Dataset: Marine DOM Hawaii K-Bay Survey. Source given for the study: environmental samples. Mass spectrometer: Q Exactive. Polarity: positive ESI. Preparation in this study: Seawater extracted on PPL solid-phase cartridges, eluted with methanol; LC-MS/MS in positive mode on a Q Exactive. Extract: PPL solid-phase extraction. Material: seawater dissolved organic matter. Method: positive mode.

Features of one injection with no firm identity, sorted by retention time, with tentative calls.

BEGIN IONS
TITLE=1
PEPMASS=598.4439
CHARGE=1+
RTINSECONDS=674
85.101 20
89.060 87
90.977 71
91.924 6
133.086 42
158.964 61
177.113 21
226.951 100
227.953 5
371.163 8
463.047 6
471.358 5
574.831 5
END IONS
Best ion formula, uncertain: C32H65NNaO5S+. This ion alone may not settle the call. Some main peaks are unassigned, so the spectrum may be mixed.

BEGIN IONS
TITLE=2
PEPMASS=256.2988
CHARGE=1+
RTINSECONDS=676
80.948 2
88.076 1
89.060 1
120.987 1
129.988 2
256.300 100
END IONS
Best ion formula, uncertain: C17H38N+. A better scan would help confirm this.

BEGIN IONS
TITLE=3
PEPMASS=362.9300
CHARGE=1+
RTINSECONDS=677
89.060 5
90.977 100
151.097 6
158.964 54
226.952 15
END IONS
Reads as salt cluster ion (C2H9O10SNa6+).

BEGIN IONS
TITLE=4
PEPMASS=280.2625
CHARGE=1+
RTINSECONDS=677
81.070 90 C6H9+
83.086 51 C6H11+
91.054 15 C7H7+
93.070 24 C7H9+
95.086 100 C7H11+
97.101 39 C7H13+
100.076 18 C5H10NO+
105.070 15 C8H9+
107.086 21 C8H11+
109.101 68 C8H13+
114.091 16 C6H12NO+
119.086 24 C9H11+
121.101 27 C9H13+
123.117 36 C9H15+
133.101 35 C10H13+
135.117 21 C10H15+
137.132 14 C10H17+
147.117 25 C11H15+
149.132 18 C11H17+
161.132 25
163.148 15 C12H19+
175.148 16
179.179 13 C13H23+
245.226 56 C18H29+ loss of H2O + NH3
246.230 17
263.237 53 C18H31O+ loss of NH3
264.240 16
280.263 39 C18H34NO+ (precursor)
END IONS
Likely the lipid FA 18:2 amide (C18H33NO, [M+H]+).

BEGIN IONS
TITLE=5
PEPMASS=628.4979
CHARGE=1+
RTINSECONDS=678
83.086 3
85.101 17 C6H13+
87.044 7 C4H7O2+
89.060 100 C4H9O2+
97.101 5 C7H13+
107.071 3
111.117 4
117.091 11 C6H13O2+
131.070 3
133.086 56 C6H13O3+
177.112 20 C8H17O4+
285.278 6 C18H37O2+
329.304 3
415.253 4 C18H39O10+
447.346 4
587.547 4
588.550 3
611.473 5 C32H67O10+ loss of NH3
612.475 3
END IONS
Tentatively CCCCCCCCCCCCCCOCCOCCOCCOCCOCCOCCOCCOCCOCCO or a related isomer (C32H66O10, [M+NH4]+).
Chance of each structure for C32H66O10 [M+NH4]+: CCCCCCCCCCCCCCOCCOCCOCCOCCOCCOCCOCCOCCOCCO, p=0.63; something else, p=0.37

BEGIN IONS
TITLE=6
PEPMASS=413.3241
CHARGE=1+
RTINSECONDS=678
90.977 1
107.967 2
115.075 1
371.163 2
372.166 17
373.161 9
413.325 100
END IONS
Ion formula C22H46NaO5+; adduct and structure open. This ion alone may not settle the call.

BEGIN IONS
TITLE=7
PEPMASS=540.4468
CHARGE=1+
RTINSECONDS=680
83.086 5 C6H11+
85.101 17 C6H13+
87.044 4
89.060 100
90.063 4
97.101 6 C7H13+
111.117 3
117.091 4
133.086 58
134.089 3
177.112 16
221.139 4
239.149 2
256.263 3
283.174 3
285.278 5 C18H37O2+
311.293 3
327.201 8 C14H31O8+
329.305 3
371.164 5
447.348 4
523.421 10 C28H59O8+ loss of NH3
524.423 4
END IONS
Tentatively CCCCCCCCCCCCCCOCCOCCOCCOCCOCCOCCOCCO or a related isomer (C28H58O8, [M+NH4]+).
Chance of each structure for C28H58O8 [M+NH4]+: CCCCCCCCCCCCCCOCCOCCOCCOCCOCCOCCOCCO, p=0.53; something else, p=0.47

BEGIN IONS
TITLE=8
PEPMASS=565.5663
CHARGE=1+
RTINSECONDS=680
90.977 12
158.964 13
226.952 26
281.295 29 C18H37N2+
282.278 100 C18H36NO+
283.282 21
299.305 20 C18H39N2O+
300.308 5
309.326 28 C20H41N2+
310.309 92 C20H40NO+
311.313 21
327.337 21 C20H43N2O+
328.340 5
371.163 5
565.566 12 C36H73N2O2+ (precursor)
END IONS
Likely N-[2-(hexadecanoylamino)ethyl]octadecanamide, CCCCCCCCCCCCCCCCCC(=O)NCCNC(=O)CCCCCCCCCCCCCCC or a close isomer (C36H72N2O2, [M+H]+).
Chance of each structure for C36H72N2O2 [M+H]+: N-[2-(hexadecanoylamino)ethyl]octadecanamide, CCCCCCCCCCCCCCCCCC(=O)NCCNC(=O)CCCCCCCCCCCCCCC, p=0.73; something else, p=0.27

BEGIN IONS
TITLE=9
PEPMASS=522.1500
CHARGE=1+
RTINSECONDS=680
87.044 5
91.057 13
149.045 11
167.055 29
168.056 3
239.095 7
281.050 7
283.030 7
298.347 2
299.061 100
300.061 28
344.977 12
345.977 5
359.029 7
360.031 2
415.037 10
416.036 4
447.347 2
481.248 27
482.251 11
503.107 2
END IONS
Reads as siloxane background ion.

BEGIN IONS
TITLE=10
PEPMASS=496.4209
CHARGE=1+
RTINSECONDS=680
83.086 4
85.101 16 C6H13+
87.044 3
89.060 100
90.063 4
97.101 4 C7H13+
107.070 3
111.117 2
117.091 3
133.086 54
134.089 4
177.112 16
195.123 3
237.080 2
283.174 13 C12H27O7+
284.178 2
285.277 5
361.027 4
371.163 36
447.346 5
479.394 14 C26H55O7+ loss of NH3
480.397 5
END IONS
Tentatively 3,6,9,12,15,18-Hexaoxadotriacontan-1-ol, CCCCCCCCCCCCCCOCCOCCOCCOCCOCCOCCO or a related isomer (C26H54O7, [M+NH4]+).
Chance of each structure for C26H54O7 [M+NH4]+: 3,6,9,12,15,18-Hexaoxadotriacontan-1-ol, CCCCCCCCCCCCCCOCCOCCOCCOCCOCCOCCO, p=0.58; something else, p=0.42

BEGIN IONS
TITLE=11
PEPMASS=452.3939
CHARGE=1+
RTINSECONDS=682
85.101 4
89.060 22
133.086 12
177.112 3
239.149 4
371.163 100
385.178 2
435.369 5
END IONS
Ion formula C24H54NO6+; adduct and structure open. A better scan would help confirm this. Some main peaks are unassigned, so the spectrum may be mixed.

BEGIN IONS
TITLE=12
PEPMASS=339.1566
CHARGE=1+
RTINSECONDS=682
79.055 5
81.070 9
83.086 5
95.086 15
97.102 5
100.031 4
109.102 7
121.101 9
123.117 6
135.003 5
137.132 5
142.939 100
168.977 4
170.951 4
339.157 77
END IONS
Best ion formula, uncertain: C16H23N2O6+. The call may need more than this one scan.

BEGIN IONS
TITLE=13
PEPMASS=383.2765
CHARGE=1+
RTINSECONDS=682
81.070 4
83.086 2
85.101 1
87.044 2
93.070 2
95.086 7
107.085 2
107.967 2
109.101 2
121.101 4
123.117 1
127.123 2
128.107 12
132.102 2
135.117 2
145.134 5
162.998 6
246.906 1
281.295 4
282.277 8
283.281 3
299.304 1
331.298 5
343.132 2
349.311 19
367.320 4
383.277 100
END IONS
Fragments with one fitting formula: 135.117 C10H15+, 127.123 C7H15N2+, 123.117 C9H15+, 121.101 C9H13+, 109.101 C8H13+, 107.085 C8H11+, 95.086 C7H11+, 93.070 C7H9+, 87.044 C4H7O2+, 85.101 C6H13+, 83.086 C6H11+, 81.070 C6H9+.

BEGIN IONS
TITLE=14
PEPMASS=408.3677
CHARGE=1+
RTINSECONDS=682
81.019 2
81.070 2
83.086 2
85.101 14 C6H13+
89.060 100
90.063 6
90.977 2
97.101 3
107.071 6 C4H11O3+
116.053 11
133.086 48
134.089 2
151.096 6 C6H15O4+
156.138 14 C9H18NO+
172.115 19
177.112 14
195.123 44 C8H19O5+
196.126 5
391.343 32 C22H47O5+ loss of NH3
392.346 13
END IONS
Tentatively 2-[2-[2-(2-tetradecoxyethoxy)ethoxy]ethoxy]ethanol, CCCCCCCCCCCCCCOCCOCCOCCOCCO or a related isomer (C22H46O5, [M+NH4]+). Likely class: Organooxygen compounds.
Chance of each structure for C22H46O5 [M+NH4]+: 2-[2-[2-(2-tetradecoxyethoxy)ethoxy]ethoxy]ethanol, CCCCCCCCCCCCCCOCCOCCOCCOCCO, p=0.68; something else, p=0.32

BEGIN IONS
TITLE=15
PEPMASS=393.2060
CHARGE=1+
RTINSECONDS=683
89.042 4 C4H9S+
116.053 75 C5H10NS+
117.057 4
128.143 2
156.138 2
172.115 100 C9H18NS+
173.119 12
204.088 23 C9H18NS2+
205.090 3
END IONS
Likely formula C18H36N2OS3 ([M+H]+, ion C18H37N2OS3+).
Chance of each structure for C18H36N2OS3 [M+H]+: CCCCN(CCCC)C(=O)SSC(=S)N(CCCC)CCCC (in silico), p=0.10; CCCCN(CCCC)C(=S)S(=O)C(=S)N(CCCC)CCCC (in silico), p=0.05; something else, p=0.85

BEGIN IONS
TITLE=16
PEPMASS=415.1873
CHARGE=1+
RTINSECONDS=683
116.053 93 C5H10NS+
117.056 7
119.086 12 C9H11+
135.081 3
172.115 100 C9H18NS+
173.119 11
243.073 4
300.141 4
374.164 5
415.188 67 C18H36N2NaOS3+ (precursor)
END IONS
Likely formula C18H36N2OS3 ([M+Na]+, ion C18H36N2NaOS3+). This ion alone may not settle the call.

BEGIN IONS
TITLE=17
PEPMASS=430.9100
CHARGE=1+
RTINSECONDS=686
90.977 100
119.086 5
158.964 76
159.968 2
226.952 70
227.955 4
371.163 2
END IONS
Reads as inorganic or metal-containing ion.

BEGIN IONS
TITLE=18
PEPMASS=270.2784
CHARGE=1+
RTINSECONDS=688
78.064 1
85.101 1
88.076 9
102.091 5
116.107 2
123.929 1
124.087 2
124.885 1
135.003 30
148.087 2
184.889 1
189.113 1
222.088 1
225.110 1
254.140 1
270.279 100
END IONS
Ion formula C17H36NO+; adduct and structure open. A better scan would help confirm this.

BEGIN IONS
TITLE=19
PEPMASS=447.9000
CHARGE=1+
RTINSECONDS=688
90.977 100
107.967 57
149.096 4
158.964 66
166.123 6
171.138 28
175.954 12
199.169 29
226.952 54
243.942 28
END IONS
Reads as inorganic or metal-containing ion.
